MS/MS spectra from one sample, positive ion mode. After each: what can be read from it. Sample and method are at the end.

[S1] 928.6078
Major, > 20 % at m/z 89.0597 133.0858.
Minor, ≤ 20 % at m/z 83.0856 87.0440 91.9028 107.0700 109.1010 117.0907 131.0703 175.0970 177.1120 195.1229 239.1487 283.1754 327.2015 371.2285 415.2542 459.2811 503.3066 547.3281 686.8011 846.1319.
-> By mass alone: 133.0858 C6H13O3+, 89.0597 C4H9O2+, 87.0440 C4H7O2+, 83.0856 C6H11+. Possible markers: 133.0858 (polyethylene glycol unit), 89.0597 (polyethylene glycol unit). Retention 3.9 min.

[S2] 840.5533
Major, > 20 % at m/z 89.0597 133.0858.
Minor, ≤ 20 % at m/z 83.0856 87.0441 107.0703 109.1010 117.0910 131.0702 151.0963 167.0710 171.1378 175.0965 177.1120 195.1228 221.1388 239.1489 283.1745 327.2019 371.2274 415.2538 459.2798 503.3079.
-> By mass alone: 133.0858 C6H13O3+, 89.0597 C4H9O2+, 87.0441 C4H7O2+, 83.0856 C6H11+. Possible markers: 133.0858 (polyethylene glycol unit), 89.0597 (polyethylene glycol unit). Retention 3.8 min.

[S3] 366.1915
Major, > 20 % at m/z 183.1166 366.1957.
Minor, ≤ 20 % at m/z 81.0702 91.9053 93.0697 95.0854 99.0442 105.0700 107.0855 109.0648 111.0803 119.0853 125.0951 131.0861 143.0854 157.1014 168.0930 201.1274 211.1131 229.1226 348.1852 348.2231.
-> By mass alone: 157.1014 C12H13+, 143.0854 C11H11+, 131.0861 C10H11+, 119.0853 C9H11+, 111.0803 C7H11O+, 109.0648 C7H9O+, 107.0855 C8H11+, 105.0700 C8H9+, 99.0442 C5H7O2+, 95.0854 C7H11+, 93.0697 C7H9+, 81.0702 C6H9+. Retention 3.8 min.

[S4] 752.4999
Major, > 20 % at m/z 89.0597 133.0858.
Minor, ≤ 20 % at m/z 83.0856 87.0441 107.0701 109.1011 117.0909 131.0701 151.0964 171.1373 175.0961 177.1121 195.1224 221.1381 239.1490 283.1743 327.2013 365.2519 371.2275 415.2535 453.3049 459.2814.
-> Tentative composition C34H74NO16+. Retention 3.8 min.
Fragment ions: m/z 415.2535 C18H39O10+ | m/z 371.2275 C16H35O9+ | m/z 327.2013 C14H31O8+ | m/z 283.1743 C12H27O7+ | m/z 239.1490 C10H23O6+ | m/z 177.1121 C8H17O4+ | m/z 133.0858 C6H13O3+ | m/z 89.0597 C4H9O2+ | m/z 87.0441 C4H7O2+ | m/z 83.0856 C6H11+

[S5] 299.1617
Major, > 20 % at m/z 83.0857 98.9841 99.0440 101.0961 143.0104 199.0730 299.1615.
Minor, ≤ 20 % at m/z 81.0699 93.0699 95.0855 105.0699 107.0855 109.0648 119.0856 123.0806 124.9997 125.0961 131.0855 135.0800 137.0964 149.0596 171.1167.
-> [M+H]+ of C12H27O6P; best candidate, uncertain: Bis(2-butoxyethyl) hydrogen phosphate, CCCCOCCOP(=O)(O)OCCOCCCC. Retention 3.6 min.
Fragment ions: m/z 299.1615 C12H28O6P+ precursor | m/z 199.0730 C6H16O5P+ | m/z 149.0596 C9H9O2+ | m/z 143.0104 C2H8O5P+ | m/z 137.0964 C9H13O+ | m/z 135.0800 C9H11O+ | m/z 131.0855 C10H11+ | m/z 125.0961 C8H13O+ | m/z 124.9997 C2H6O4P+ | m/z 123.0806 C8H11O+ | m/z 119.0856 C9H11+ | m/z 109.0648 C7H9O+ | m/z 107.0855 C8H11+ | m/z 105.0699 C8H9+ | m/z 101.0961 C6H13O+ | m/z 99.0440 C5H7O2+ | m/z 98.9841 H4O4P+ | m/z 95.0855 C7H11+ | m/z 93.0699 C7H9+ | m/z 83.0857 C6H11+ | m/z 81.0699 C6H9+
Candidates for C12H27O6P [M+H]+, with the chance of each: Bis(2-butoxyethyl) hydrogen phosphate, CCCCOCCOP(=O)(O)OCCOCCCC, p=0.58 | something else, p=0.42

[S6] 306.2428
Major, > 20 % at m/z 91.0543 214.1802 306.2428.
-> C19H32NO2+; most likely C19H32NO2 as [M]+. No structure assigned. Retention 3.7 min.
Fragment ions: m/z 306.2428 C19H32NO2+ precursor | m/z 214.1802 C12H24NO2+ (C7H8 lost) | m/z 91.0543 C7H7+
Candidates, with the chance of each: C[N+](C)(CCCCCCCCCC(=O)O)Cc1ccccc1 as [M]+ (in silico), p=0.16 | O=C(O)CCCCCCCCCCCNCc1ccccc1 as [M+H]+ (in silico), p=0.03 | something else, p=0.81

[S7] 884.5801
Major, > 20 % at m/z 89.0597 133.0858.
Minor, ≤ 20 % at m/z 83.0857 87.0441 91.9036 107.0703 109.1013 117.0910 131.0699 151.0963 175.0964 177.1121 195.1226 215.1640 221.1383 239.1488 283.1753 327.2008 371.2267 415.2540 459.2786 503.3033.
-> By mass alone: 133.0858 C6H13O3+, 89.0597 C4H9O2+, 87.0441 C4H7O2+, 83.0857 C6H11+. Possible markers: 133.0858 (polyethylene glycol unit), 89.0597 (polyethylene glycol unit). Retention 3.9 min.

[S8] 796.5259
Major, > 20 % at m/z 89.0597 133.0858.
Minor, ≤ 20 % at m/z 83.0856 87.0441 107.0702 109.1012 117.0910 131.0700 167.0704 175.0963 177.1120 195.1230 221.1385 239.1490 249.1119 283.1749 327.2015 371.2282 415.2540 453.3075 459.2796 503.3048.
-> Tentative composition C36H78NO17+. Retention 3.8 min.
Fragment ions: m/z 371.2282 C16H35O9+ | m/z 327.2015 C14H31O8+ | m/z 283.1749 C12H27O7+ | m/z 249.1119 C14H17O4+ | m/z 239.1490 C10H23O6+ | m/z 177.1120 C8H17O4+ | m/z 133.0858 C6H13O3+ | m/z 131.0700 C6H11O3+ | m/z 89.0597 C4H9O2+ | m/z 87.0441 C4H7O2+ | m/z 83.0856 C6H11+

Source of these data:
Organism listed for the study: Homo sapiens
MS platform: Q Exactive
Run details: setting: house; material: surface swab; extract: ethanol
Title: Homechem LCMS data
Keywords: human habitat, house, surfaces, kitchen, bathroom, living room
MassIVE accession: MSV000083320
